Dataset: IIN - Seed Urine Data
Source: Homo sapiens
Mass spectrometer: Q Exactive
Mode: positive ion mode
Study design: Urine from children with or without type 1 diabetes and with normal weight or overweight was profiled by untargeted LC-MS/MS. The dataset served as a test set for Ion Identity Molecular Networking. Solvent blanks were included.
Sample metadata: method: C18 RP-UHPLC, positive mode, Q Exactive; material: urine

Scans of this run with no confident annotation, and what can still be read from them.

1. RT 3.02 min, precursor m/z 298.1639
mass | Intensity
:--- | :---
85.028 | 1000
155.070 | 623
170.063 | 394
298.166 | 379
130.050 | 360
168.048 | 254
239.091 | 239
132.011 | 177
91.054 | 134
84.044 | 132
Neutral losses: C3H9N to 239.091. Fragments with one fitting formula: 155.070 C8H11O3+, 130.050 C5H8NO3+, 91.054 C7H7+, 85.028 C4H5O2+, 84.044 C4H6NO+. Formula: undetermined. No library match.

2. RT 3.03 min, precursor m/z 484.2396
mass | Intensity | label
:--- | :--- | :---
308.185 | 1000 | C17H26NO4+ loss of C3H12O8
102.091 | 933 | 
255.159 | 434 | C14H23O4+
84.081 | 346 | 
209.153 | 243 | C13H21O2+
207.101 | 167 | C12H15O3+
237.148 | 147 | C14H21O3+
173.132 | 120 | C13H17+
273.169 | 117 | C14H25O5+
191.143 | 116 | C13H19O+
The ion is C20H38NO12+. This scan alone may not settle the call. Confidence 0.90.

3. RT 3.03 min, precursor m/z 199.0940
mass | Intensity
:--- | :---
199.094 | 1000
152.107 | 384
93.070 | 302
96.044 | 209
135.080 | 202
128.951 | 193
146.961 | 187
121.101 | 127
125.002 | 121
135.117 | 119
The ion is C8H16NaO4+. Another ion of the same compound would help confirm this.
